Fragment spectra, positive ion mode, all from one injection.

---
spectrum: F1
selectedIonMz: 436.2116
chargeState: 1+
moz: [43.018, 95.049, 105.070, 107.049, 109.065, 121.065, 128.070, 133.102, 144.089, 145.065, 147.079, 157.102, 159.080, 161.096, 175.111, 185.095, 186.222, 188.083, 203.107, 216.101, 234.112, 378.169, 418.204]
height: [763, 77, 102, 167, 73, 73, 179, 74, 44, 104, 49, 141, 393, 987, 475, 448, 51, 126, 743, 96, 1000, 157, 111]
ion: ["C2H3O+", "C6H7O+", "C8H9+", "C7H7O+", "C7H9O+", "C8H9O+", "C6H10NO2+", null, null, "C10H9O+", "C10H11O+", null, "C11H11O+", "C11H13O+", "C12H15O+", "C13H13O+", null, "C12H12O2+•", "C13H15O2+", "C13H14NO2+", "C13H16NO3+", "C23H24NO4+ loss of C3H6O", null]
Assignment: Ion formula C26H30NO5+; adduct and structure open. This scan alone may not settle the call. Estimated probability 0.97. Elutes at 5.9 min.

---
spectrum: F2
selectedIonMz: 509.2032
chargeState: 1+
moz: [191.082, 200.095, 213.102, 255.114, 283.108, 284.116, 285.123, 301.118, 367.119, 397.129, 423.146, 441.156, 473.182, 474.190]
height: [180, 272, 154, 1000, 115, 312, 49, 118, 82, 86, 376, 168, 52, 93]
ion: ["C10H11N2O2+", "C12H12N2O+•", "C13H13N2O+", null, "C16H15N2O3+", "C16H16N2O3+•", "C16H17N2O3+", "C16H17N2O4+", "C21H19O6+", null, "C25H19N4O3+ loss of CH10O4", "C25H21N4O4+ loss of CH8O3", "C26H25N4O5+ loss of 2 H2O", null]
Assignment: Ion C26H29N4O7+, likely [M+H]+ of C26H28N4O7; structure open. Estimated probability 0.94. Elutes at 6.1 min.
Candidates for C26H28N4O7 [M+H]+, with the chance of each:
- COC(=O)C(CC1(O)c2ccccc2N2C(=O)C(C)(C)N(O)C21)n1c(C(C)O)nc2ccccc2c1=O (in silico) 22%
- not listed 78%

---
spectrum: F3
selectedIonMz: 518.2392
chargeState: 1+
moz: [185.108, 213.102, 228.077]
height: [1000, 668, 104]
ion: ["C12H13N2+", "C13H13N2O+", "C12H10N3O2+"]
Assignment: Tentatively Fiscalin F, COC1(C(C)C)NC(=O)C(CC2(O)c3ccccc3N3C(=O)C(C)(C)NC32)n2c1nc1ccccc1c2=O (C28H31N5O5, [M+H]+). Estimated probability 0.61. Elutes at 6.3 min.
Candidates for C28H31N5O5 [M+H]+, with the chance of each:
- Fiscalin F, COC1(C(C)C)NC(=O)C(CC2(O)c3ccccc3N3C(=O)C(C)(C)NC32)n2c1nc1ccccc1c2=O 61%
- not listed 39%

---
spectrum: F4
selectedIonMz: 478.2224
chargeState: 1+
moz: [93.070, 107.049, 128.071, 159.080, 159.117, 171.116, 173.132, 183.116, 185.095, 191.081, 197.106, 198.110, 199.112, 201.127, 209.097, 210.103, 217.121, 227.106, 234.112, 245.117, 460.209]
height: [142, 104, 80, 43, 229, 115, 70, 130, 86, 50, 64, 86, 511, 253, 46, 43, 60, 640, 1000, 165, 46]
ion: ["C7H9+", "C7H7O+", "C6H10NO2+", "C11H11O+", "C12H15+", "C13H15+", "C13H17+", "C14H15+", "C13H13O+", null, null, null, "C14H15O+", "C14H17O+", "C15H13O+", null, "C14H17O2+", "C15H15O2+", "C13H16NO3+", "C15H17O3+", null]
Assignment: Best ion formula, uncertain: C28H32NO6+. Estimated probability 0.72. Elutes at 6.3 min.

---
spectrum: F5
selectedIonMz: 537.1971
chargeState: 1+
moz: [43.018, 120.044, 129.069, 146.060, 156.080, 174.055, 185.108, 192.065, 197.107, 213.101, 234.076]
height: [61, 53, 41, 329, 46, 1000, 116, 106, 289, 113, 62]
ion: ["C2H3O+", "C7H6NO+", "C10H9+", "C9H8NO+", "C11H10N+", "C10H8NO2+", "C12H13N2+", "C10H10NO3+", "C13H13N2+", null, "C12H12NO4+"]
Assignment: Ion formula C27H29N4O8+; adduct and structure open. This scan alone may not settle the call. Estimated probability 0.94. Elutes at 6.3 min.

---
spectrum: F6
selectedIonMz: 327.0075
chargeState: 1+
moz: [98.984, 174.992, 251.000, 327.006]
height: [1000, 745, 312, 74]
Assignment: Best ion formula, uncertain: C9H19Cl3O4P+. Estimated probability 0.80. Elutes at 6.4 min.
Candidates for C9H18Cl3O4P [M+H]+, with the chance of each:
- Tris(2-chloropropyl) phosphate, CC(Cl)COP(=O)(OCC(C)Cl)OCC(C)Cl 39%
- Tris(1-chloro-2-propyl)phosphate, CC(CCl)OP(=O)(OC(C)CCl)OC(C)CCl 17%
- bis(1-chloropropan-2-yl) 2-chloropropyl phosphate, CC(Cl)COP(=O)(OC(C)CCl)OC(C)CCl 6%
- 1-chloropropan-2-yl bis(2-chloropropyl) phosphate, CC(Cl)COP(=O)(OCC(C)Cl)OC(C)CCl 4%
- Tris(3-chloropropyl) phosphate, O=P(OCCCCl)(OCCCCl)OCCCCl 4%
- not listed 30%

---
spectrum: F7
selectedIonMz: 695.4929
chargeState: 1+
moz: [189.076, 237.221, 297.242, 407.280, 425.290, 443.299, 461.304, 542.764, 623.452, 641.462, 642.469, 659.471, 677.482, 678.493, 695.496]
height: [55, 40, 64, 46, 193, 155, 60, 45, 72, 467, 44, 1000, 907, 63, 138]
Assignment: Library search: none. Ranked ion formulas (unconfirmed): C37H67N4O8+ (85% of fragment height). Neutral losses: H2O to 677.482, 2 H2O to 659.471, 3 H2O to 641.462. Elutes at 6.4 min.

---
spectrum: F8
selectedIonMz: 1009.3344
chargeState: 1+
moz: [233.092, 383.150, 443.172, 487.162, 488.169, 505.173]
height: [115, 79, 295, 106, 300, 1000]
ion: ["C12H13N2O3+", null, null, null, null, null]
Assignment: Ion C52H49N8O14+, likely [2M+H]+ of C26H24N4O7; structure open. This ion alone may not settle the call. Estimated probability 0.89. Elutes at 6.5 min.

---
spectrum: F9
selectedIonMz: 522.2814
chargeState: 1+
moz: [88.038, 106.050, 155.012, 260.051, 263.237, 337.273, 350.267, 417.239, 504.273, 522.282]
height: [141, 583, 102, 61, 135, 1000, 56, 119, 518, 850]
ion: ["C3H6NO2+", "C3H8NO3+", null, null, "C18H31O+", "C21H37O3+", "C21H36NO3+", "C21H38O6P+", "C24H43NO8P+ loss of H2O", "C24H45NO9P+ precursor"]
Assignment: Probably LPS 18:2, C24H44NO9P, as [M+H]+. Estimated probability 0.82. Elutes at 6.6 min.

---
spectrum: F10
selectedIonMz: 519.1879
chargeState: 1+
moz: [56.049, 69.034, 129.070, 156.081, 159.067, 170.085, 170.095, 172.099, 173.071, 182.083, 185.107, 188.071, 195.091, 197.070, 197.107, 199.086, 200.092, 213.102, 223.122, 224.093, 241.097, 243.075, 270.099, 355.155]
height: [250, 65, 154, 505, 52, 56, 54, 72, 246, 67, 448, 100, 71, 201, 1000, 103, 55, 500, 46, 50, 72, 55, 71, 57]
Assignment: Likely calcium adduct ion: CaC17H39N2O11S+. Estimated probability 0.55. Elutes at 6.7 min.

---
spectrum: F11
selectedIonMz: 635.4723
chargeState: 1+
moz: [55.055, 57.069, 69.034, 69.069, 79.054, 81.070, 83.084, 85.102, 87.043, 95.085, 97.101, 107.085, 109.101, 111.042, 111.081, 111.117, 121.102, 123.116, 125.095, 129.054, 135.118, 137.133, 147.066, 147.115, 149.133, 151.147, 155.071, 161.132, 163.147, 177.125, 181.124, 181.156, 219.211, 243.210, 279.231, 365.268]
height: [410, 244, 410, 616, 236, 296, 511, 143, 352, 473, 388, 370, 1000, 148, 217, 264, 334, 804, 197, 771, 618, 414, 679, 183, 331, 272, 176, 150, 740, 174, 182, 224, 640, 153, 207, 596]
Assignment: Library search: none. No confident formula. Fragments with one fitting formula: 163.147 C12H19+, 161.132 C12H17+, 155.071 C8H11O3+, 137.133 C10H17+, 129.054 C6H9O3+, 123.116 C9H15+, 111.117 C8H15+, 111.081 C7H11O+, 109.101 C8H13+, 107.085 C8H11+, 97.101 C7H13+, 95.085 C7H11+, 81.070 C6H9+, 79.054 C6H7+, 69.069 C5H9+, 69.034 C4H5O+, 55.055 C4H7+. Elutes at 6.7 min.

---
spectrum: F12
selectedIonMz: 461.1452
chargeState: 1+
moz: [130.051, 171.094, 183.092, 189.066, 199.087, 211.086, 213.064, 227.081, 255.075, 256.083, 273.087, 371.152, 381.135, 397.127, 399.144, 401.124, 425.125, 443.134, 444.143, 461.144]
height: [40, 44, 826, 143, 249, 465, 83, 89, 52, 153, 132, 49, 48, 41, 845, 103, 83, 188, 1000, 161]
ion: ["C5H8NO3+", null, "C12H11N2+", "C10H9N2O2+", "C12H11N2O+", "C13H11N2O+", null, "C13H11N2O2+", null, "C14H12N2O3+•", "C14H13N2O4+", null, "C23H17N4O2+ loss of CH4O4", null, "C23H19N4O3+ loss of CH2O3", "C22H17N4O4+ loss of C2H4O2", "C24H17N4O4+ loss of 2 H2O", "C24H19N4O5+ loss of H2O", "C24H20N4O5+•", "C24H21N4O6+ precursor"]
Assignment: Ion C24H21N4O6+, likely [M+H]+ of C24H20N4O6; structure open. Estimated probability 0.71. Elutes at 6.7 min.
Candidates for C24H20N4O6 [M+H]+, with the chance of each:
- CC(=O)c1nc2ccccc2c(=O)n1C1CC2(OC1=O)c1ccccc1N1C(=O)C(C)N(O)C12 (in silico) 15%
- not listed 85%

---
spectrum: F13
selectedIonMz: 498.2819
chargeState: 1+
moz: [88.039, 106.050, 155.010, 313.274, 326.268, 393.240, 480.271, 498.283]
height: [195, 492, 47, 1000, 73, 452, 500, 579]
ion: ["C3H6NO2+", "C3H8NO3+", "C3H8O5P+", "C19H37O3+", "C19H36NO3+", "C19H38O6P+", "C22H43NO8P+ loss of H2O", "C22H45NO9P+ precursor"]
Assignment: Tentatively the lipid LPS 16:0 (C22H44NO9P, [M+H]+). Estimated probability 0.62. Elutes at 6.7 min.

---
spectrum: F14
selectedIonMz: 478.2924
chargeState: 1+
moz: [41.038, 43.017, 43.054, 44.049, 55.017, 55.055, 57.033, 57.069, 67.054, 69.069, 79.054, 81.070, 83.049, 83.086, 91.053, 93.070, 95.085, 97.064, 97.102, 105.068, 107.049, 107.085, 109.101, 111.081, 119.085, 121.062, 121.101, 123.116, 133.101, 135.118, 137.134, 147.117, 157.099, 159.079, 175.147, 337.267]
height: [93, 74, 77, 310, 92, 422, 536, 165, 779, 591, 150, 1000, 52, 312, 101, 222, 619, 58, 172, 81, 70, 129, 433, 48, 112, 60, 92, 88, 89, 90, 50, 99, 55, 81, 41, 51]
ion: ["C3H5+", "C2H3O+", "C3H7+", "C2H6N+", "C3H3O+", "C4H7+", "C3H5O+", "C4H9+", "C5H7+", "C5H9+", "C6H7+", "C6H9+", "C5H7O+", "C6H11+", "C7H7+", "C7H9+", "C7H11+", "C6H9O+", "C7H13+", null, "C7H7O+", "C8H11+", "C8H13+", "C7H11O+", "C9H11+", null, "C9H13+", "C9H15+", "C10H13+", "C10H15+", null, "C11H15+", null, "C11H11O+", "C13H19+", null]
Assignment: Ion C23H45NO7P+, likely [M+H]+ of C23H44NO7P; structure open. Class: Glycerophospholipids. Estimated probability 0.89. Elutes at 6.8 min.

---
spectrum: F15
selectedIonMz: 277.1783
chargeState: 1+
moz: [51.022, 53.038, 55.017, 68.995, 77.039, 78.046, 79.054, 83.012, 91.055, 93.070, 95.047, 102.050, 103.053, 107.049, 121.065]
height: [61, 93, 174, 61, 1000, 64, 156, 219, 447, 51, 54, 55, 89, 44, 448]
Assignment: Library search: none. Ranked ion formulas (unconfirmed): C17H25O3+ (79% of fragment height). Fragments with one fitting formula: 121.065 C8H9O+, 103.053 C8H7+, 93.070 C7H9+, 91.055 C7H7+, 83.012 C4H3O2+, 79.054 C6H7+, 77.039 C6H5+, 53.038 C4H5+, 51.022 C4H3+. Possible markers: 91.055 (benzyl or tropylium). Elutes at 6.8 min.

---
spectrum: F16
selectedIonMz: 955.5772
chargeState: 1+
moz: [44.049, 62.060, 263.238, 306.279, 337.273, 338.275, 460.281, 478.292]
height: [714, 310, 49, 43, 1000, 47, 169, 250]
ion: ["C2H6N+", "C2H8NO+", null, "C20H36NO+", "C21H37O3+", null, "C23H43NO6P+", null]
Assignment: Probably LPE 18:2, C23H44NO7P, as [2M+H]+. This ion alone may not settle the call. Estimated probability 0.74. Elutes at 6.8 min.

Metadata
Species: Penicillium atrosanguineum
Mass spectrometer: 6545 Q-TOF LC/MS
Preparation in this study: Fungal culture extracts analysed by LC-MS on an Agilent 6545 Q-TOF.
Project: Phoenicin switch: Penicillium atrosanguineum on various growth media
